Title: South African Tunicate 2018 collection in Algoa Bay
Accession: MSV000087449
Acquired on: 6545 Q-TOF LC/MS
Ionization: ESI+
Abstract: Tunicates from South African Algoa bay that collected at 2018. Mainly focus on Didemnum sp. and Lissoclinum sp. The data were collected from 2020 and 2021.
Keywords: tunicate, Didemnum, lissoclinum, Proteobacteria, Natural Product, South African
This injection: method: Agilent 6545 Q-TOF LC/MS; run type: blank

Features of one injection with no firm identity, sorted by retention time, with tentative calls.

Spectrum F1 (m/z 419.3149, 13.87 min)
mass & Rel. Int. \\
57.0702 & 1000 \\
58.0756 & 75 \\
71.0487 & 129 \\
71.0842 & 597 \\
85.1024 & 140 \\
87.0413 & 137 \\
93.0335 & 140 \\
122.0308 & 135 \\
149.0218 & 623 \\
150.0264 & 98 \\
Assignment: Composition C26H43O4+; not identified further. This scan alone may not settle the call.

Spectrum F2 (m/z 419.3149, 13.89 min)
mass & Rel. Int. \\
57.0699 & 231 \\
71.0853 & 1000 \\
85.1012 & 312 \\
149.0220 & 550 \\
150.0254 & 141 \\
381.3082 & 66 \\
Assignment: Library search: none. Formula: undetermined. Low-mass fragments fit 85.1012 C6H13+, 71.0853 C5H11+, 57.0699 C4H9+.

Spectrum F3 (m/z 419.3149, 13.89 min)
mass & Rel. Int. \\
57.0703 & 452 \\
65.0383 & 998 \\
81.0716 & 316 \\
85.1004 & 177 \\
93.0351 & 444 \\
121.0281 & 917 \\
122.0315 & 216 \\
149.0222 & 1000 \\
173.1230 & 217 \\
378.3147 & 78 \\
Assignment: C26H43O4+; most likely C26H42O4 as [M+H]+. No structure assigned. Class: Benzene and substituted derivatives. This scan alone may not settle the call. (p = 0.82).
Possible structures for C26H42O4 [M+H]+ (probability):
10% Diisononyl phthalate, CC(C)CCCCCCOC(=O)c1ccccc1C(=O)OCCCCCCC(C)C
5% Octyl decyl phthalate, CCCCCCCCCCOC(=O)c1ccccc1C(=O)OCCCCCCCC
4% Bis(3,5,5-trimethylhexyl) phthalate, CC(CCOC(=O)c1ccccc1C(=O)OCCC(C)CC(C)(C)C)CC(C)(C)C
3% bis(2,6-dimethylheptyl) benzene-1,2-dicarboxylate, CC(C)CCCC(C)COC(=O)c1ccccc1C(=O)OCC(C)CCCC(C)C
3% Dinonyl phthalate, CCCCCCCCCOC(=O)c1ccccc1C(=O)OCCCCCCCCC
75% none of these

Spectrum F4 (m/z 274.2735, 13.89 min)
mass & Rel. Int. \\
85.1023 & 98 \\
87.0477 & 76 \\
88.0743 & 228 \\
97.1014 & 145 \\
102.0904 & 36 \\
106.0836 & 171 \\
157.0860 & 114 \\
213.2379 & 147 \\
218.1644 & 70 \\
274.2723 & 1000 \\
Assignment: Composition C16H36NO2+; not identified further. This scan alone may not settle the call.

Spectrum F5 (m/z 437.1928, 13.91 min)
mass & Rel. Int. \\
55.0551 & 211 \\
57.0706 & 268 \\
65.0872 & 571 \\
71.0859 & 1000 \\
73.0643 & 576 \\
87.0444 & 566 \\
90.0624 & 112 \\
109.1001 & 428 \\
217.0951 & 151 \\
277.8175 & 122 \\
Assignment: Tentative composition C24H30NaO6+. This scan alone may not settle the call. (p = 0.80).
Possible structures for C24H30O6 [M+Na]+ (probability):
32% Eplerenone, COC(=O)C1CC2=CC(=O)CCC2(C)C23OC2CC2(C)C(CCC24CCC(=O)O4)C13
68% none of these

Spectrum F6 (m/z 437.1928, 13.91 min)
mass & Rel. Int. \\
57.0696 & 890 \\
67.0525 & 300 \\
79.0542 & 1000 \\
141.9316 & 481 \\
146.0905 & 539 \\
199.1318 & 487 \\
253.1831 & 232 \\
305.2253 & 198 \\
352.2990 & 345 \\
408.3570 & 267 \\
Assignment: Tentative composition C24H30NaO6+. This scan alone may not settle the call. (p = 0.72)

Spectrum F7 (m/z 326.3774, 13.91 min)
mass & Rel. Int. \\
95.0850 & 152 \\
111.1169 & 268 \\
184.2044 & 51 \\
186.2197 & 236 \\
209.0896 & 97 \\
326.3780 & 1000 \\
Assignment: Tentatively Didecyl-dimethylammonium, CCCCCCCCCC[N+](C)(C)CCCCCCCCCC or a related isomer (C22H48N, [M]+).

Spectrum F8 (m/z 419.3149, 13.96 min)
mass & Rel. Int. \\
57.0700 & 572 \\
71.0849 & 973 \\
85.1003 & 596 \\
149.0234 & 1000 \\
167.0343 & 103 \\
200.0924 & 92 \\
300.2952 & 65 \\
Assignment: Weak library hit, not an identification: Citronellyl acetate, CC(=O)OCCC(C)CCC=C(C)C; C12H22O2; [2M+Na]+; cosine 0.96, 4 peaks. Candidate ion formulas, none certain: C26H43O4+ 0.86. If right, neutral C26H42O4, [M+H]+. Assuming C26H43O4+: assigned ions: 149.0234 C8H5O3+, 85.1003 C6H13+, 71.0849 C5H11+, 57.0700 C4H9+.

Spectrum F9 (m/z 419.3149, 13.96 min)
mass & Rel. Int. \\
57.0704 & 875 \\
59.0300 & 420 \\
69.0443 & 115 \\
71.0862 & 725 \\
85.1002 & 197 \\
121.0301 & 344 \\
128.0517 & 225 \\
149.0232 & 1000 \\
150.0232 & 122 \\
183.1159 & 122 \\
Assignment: C26H43O4+; most likely C26H42O4 as [M+H]+. No structure assigned. Class: Benzene and substituted derivatives. This scan alone may not settle the call. (p = 0.89).
Possible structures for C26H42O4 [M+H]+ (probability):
30% Diisononyl phthalate, CC(C)CCCCCCOC(=O)c1ccccc1C(=O)OCCCCCCC(C)C
4% 2-(16-methylheptadecoxycarbonyl)benzoic acid, CC(C)CCCCCCCCCCCCCCCOC(=O)c1ccccc1C(=O)O
3% Octyl decyl phthalate, CCCCCCCCCCOC(=O)c1ccccc1C(=O)OCCCCCCCC
63% none of these

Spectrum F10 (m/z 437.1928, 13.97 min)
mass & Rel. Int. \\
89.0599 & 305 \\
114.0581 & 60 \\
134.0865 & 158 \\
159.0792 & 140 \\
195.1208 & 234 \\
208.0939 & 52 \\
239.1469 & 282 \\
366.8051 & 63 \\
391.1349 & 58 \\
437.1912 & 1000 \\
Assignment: Tentative composition C24H30NaO6+. This scan alone may not settle the call.

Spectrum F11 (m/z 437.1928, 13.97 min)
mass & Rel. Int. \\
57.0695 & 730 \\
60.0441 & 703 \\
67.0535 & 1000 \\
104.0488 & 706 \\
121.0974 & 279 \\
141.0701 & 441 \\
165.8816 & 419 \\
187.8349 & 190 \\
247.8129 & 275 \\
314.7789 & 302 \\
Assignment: Tentative composition C24H30NaO6+. This scan alone may not settle the call.

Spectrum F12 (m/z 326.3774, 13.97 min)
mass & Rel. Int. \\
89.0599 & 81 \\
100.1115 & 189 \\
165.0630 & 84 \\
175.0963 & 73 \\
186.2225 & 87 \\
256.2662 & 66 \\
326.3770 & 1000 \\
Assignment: Fragments: 186.2225 C12H28N+, 100.1115 C6H14N+. Composition C22H48N+; not identified further.

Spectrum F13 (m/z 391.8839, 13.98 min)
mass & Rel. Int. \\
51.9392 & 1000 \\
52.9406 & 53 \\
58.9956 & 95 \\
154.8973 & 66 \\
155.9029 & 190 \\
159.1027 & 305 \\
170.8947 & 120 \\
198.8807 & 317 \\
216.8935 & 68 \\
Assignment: Reads as inorganic or metal-containing ion. (p = 0.65)

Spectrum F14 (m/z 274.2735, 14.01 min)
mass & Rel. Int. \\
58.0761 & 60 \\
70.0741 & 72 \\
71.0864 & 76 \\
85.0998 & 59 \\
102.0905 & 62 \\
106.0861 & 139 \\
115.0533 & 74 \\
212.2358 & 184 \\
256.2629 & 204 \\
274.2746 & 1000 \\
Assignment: Fragments: 256.2629 C16H34NO+, 106.0861 C4H12NO2+, 71.0864 C5H11+. Tentatively Lauryldiethanolamine, CCCCCCCCCCCCN(CCO)CCO or a related isomer (C16H35NO2, [M+H]+).

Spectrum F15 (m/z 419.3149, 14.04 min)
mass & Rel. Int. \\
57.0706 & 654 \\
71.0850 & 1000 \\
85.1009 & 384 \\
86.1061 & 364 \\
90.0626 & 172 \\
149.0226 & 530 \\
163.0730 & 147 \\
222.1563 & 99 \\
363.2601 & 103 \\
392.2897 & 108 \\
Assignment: Fragment formulas: 71.0850 C5H11+, 57.0706 C4H9+. Tentatively Diisononyl phthalate, CC(C)CCCCCCOC(=O)c1ccccc1C(=O)OCCCCCCC(C)C or a related isomer (C26H42O4, [M+H]+). Class: Benzene and substituted derivatives. (p = 0.67).
Possible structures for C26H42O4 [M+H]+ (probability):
29% Diisononyl phthalate, CC(C)CCCCCCOC(=O)c1ccccc1C(=O)OCCCCCCC(C)C
9% Bis(3,5,5-trimethylhexyl) phthalate, CC(CCOC(=O)c1ccccc1C(=O)OCCC(C)CC(C)(C)C)CC(C)(C)C
6% CC(C)CCCCCCCOC(=O)c1ccccc1C(=O)OCCCCCC(C)C
3% Dinonyl phthalate, CCCCCCCCCOC(=O)c1ccccc1C(=O)OCCCCCCCCC
3% bis(2,6-dimethylheptyl) benzene-1,2-dicarboxylate, CC(C)CCCC(C)COC(=O)c1ccccc1C(=O)OCC(C)CCCC(C)C
50% none of these

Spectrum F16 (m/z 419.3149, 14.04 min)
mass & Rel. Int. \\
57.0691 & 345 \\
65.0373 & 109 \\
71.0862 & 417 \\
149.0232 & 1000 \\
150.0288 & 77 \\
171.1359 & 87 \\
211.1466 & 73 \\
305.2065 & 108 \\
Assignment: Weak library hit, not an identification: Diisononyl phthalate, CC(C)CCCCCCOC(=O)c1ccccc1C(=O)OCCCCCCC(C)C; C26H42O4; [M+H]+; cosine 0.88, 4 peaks. Formula: undetermined. Low-mass fragments fit 71.0862 C5H11+, 57.0691 C4H9+.

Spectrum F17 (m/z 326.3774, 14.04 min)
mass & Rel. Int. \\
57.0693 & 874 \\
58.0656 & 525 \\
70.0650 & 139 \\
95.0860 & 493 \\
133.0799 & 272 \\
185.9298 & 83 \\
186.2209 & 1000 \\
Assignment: Fragments: 186.2209 C12H28N+, 58.0656 C3H8N+, 57.0693 C4H9+. [M]+ of C22H48N; probably Didecyl-dimethylammonium, CCCCCCCCCC[N+](C)(C)CCCCCCCCCC or a near isomer. Class: Organonitrogen compounds. (p = 0.78).
Possible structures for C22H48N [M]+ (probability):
78% Didecyl-dimethylammonium, CCCCCCCCCC[N+](C)(C)CCCCCCCCCC
3% dimethyl-bis(8-methylnonyl)azanium, CC(C)CCCCCCC[N+](C)(C)CCCCCCCC(C)C
19% none of these

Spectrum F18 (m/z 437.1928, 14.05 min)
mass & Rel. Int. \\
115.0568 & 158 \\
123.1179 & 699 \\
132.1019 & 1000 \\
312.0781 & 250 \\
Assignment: Tentative composition C24H30NaO6+. This scan alone may not settle the call. Some main peaks are unassigned, so the spectrum may be mixed.

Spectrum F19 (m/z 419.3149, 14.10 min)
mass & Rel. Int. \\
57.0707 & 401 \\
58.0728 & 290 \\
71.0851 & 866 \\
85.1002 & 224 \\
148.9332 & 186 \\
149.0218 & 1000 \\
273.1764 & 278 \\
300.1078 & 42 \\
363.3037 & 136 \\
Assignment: Composition C26H43O4+; not identified further. This scan alone may not settle the call. Some main peaks are unassigned, so the spectrum may be mixed.

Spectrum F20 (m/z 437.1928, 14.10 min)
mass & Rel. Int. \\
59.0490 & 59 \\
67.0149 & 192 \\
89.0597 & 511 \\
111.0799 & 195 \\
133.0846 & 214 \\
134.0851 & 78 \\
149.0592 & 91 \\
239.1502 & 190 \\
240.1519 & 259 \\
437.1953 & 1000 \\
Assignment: Tentative composition C24H30NaO6+. This scan alone may not settle the call. (p = 0.75).
Possible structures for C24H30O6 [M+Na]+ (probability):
28% Eplerenone, COC(=O)C1CC2=CC(=O)CCC2(C)C23OC2CC2(C)C(CCC24CCC(=O)O4)C13
72% none of these

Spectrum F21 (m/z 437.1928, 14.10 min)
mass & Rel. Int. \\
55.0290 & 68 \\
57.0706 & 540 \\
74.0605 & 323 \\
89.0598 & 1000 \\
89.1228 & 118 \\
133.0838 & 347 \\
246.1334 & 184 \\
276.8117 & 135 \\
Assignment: Composition C24H30NaO6+; not identified further. This scan alone may not settle the call. (p = 0.90)

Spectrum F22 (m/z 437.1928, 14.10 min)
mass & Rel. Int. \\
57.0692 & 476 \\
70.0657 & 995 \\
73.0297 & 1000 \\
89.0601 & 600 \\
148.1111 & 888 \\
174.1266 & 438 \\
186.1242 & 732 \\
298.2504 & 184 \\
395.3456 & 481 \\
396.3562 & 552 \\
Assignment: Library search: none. Formula: undetermined. Low-mass fragments fit 89.0601 C4H9O2+, 70.0657 C4H8N+, 57.0692 C4H9+.

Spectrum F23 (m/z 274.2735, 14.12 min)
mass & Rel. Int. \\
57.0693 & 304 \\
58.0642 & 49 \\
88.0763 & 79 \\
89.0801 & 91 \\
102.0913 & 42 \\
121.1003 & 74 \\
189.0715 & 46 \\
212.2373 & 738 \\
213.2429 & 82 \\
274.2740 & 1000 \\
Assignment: Assigned ions: 212.2373 C14H30N+, 121.1003 C9H13+, 102.0913 C5H12NO+, 88.0763 C4H10NO+, 58.0642 C3H8N+, 57.0693 C4H9+. C16H36NO2+; most likely C16H35NO2 as [M+H]+. No structure assigned. (p = 0.78).
Possible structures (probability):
10% Lauryldiethanolamine, CCCCCCCCCCCCN(CCO)CCO as [M+H]+
8% Palmitic acid, CCCCCCCCCCCCCCCC(=O)O as [M+NH4]+
82% none of these

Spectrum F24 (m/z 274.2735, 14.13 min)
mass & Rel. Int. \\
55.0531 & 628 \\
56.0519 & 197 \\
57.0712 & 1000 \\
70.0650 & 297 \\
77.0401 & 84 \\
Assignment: Composition C16H36NO2+; not identified further. This scan alone may not settle the call.

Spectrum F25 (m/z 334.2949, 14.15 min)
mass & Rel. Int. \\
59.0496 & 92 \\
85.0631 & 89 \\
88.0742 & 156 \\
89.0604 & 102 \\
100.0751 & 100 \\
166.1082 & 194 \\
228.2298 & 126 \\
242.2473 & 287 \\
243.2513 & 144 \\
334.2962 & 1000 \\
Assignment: Composition C18H40NO4+; not identified further. This scan alone may not settle the call. (p = 0.94)

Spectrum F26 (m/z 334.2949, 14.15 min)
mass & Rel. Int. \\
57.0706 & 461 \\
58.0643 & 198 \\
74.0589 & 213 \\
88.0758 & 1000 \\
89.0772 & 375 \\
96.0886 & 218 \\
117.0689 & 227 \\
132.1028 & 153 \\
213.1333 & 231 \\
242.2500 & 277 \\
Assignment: Peaks explained: 88.0758 C4H10NO+, 57.0706 C4H9+. Tentative composition C18H40NO4+. (p = 0.83)

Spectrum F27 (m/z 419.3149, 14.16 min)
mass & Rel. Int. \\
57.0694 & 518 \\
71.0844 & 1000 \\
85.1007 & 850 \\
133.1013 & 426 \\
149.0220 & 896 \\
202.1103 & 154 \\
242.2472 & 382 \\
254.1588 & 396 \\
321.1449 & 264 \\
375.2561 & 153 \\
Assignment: Composition C26H43O4+; not identified further. This scan alone may not settle the call.

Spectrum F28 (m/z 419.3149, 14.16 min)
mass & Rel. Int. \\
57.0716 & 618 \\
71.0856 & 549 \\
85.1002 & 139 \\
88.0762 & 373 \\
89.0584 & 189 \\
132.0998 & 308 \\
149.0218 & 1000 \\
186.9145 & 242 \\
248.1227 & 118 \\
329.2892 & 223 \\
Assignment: Composition C26H43O4+; not identified further. This scan alone may not settle the call. Some main peaks are unassigned, so the spectrum may be mixed.

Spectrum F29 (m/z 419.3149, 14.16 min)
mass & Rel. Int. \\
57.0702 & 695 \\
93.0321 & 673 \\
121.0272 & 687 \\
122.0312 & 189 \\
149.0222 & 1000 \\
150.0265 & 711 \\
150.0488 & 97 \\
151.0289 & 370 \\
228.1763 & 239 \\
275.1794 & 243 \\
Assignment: Composition C26H43O4+; not identified further. This scan alone may not settle the call.

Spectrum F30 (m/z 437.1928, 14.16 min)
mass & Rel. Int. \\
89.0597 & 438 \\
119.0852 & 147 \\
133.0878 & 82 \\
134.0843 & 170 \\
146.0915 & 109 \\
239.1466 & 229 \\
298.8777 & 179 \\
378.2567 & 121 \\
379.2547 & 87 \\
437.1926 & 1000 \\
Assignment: Tentative composition C24H30NaO6+. This scan alone may not settle the call.

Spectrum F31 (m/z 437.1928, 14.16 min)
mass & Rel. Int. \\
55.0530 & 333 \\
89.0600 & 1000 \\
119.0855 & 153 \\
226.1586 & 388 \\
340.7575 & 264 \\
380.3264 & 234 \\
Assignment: Tentative composition C24H30NaO6+. This scan alone may not settle the call.

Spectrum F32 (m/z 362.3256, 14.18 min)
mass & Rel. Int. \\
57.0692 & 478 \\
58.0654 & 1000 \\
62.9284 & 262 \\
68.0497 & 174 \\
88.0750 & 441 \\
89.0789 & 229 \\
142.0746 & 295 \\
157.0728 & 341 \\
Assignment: Composition C20H44NO4+; not identified further. This scan alone may not settle the call. (p = 0.92).
Possible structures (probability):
18% CCCCCCCCCCCCN(CCOCCO)CCOCCO as [M+H]+
5% CCCCCCCCCCCC[N+](CCO)(CCO)CCOCCO as [M]+ (in silico)
77% none of these

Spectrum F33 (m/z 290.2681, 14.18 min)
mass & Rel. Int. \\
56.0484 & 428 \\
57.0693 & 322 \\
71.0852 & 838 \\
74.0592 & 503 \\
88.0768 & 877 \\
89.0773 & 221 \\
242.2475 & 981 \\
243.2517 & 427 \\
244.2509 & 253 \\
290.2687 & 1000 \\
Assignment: Composition C16H36NO3+; not identified further. This scan alone may not settle the call. (p = 0.95)

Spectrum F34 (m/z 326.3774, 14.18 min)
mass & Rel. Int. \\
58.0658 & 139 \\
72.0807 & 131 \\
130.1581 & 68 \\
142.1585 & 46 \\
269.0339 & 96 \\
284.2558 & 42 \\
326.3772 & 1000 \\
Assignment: Fragments: 142.1585 C9H20N+, 130.1581 C8H20N+, 72.0807 C4H10N+, 58.0658 C3H8N+. Tentative composition C22H48N+. (p = 0.80).
Possible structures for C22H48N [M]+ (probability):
16% triheptyl(methyl)azanium, CCCCCCC[N+](C)(CCCCCCC)CCCCCCC
84% none of these
